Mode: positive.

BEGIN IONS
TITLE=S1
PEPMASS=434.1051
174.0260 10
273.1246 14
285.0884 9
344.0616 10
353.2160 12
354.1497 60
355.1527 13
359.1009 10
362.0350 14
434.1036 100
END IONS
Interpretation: Composition C19H22FNNaO6S+; not identified further. Another ion of the same compound would help confirm this. Retention time: 3.6 min.

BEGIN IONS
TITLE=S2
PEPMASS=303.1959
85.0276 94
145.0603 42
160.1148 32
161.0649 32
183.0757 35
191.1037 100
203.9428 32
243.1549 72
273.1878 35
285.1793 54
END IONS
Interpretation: Unknown. Retention time: 4.7 min.

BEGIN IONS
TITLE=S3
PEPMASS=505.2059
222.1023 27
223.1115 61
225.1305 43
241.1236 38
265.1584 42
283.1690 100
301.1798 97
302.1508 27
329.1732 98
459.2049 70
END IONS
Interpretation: Best ion formula, uncertain: C26H33O10+. Retention time: 4.8 min.

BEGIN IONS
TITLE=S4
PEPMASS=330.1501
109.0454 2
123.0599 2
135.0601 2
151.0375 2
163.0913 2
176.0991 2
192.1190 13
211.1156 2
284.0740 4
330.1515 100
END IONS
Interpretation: [M+H]+ of C19H20FNO3; best candidate, uncertain: Paroxetine, Fc1ccc(C2CCNCC2COc2ccc3c(c2)OCO3)cc1. Class: Piperidines. Retention time: 4.8 min.
Peak assignments: 109.0454 C7H6F+; 123.0599 C8H8F+; 135.0601 C9H8F+; 163.0913 C11H12F+; 176.0991 C12H13F+•; 192.1190 C12H15FN+; 330.1515 precursor
Chance of each structure for C19H20FNO3 [M+H]+: Paroxetine, Fc1ccc(C2CCNCC2COc2ccc3c(c2)OCO3)cc1 56%; something else 44%

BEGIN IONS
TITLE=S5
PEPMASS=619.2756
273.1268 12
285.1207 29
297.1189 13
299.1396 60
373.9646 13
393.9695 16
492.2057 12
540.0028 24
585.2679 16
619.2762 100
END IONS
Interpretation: Best ion formula, uncertain: C33H39N4O8+. Retention time: 4.9 min.

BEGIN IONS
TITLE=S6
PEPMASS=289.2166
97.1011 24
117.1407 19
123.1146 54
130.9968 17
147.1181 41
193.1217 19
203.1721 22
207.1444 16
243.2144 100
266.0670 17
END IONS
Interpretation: Best ion formula, uncertain: C19H29O2+. Possibly formed in the source. Much of the strong signal is not assigned to this ion. Retention time: 6.0 min.

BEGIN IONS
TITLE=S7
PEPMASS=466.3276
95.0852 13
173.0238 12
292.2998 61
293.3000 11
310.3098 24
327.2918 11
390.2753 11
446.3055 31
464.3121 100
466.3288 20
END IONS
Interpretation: Composition C23H49NO6P+; not identified further. Retention time: 8.2 min.

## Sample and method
Source: Homo sapiens
Mass spectrometer: maXis 4G
Preparation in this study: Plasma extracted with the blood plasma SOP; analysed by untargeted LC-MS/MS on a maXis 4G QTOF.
Material: blood plasma
Clinical group: healthy
Dataset: Nobel twin study blood plasma
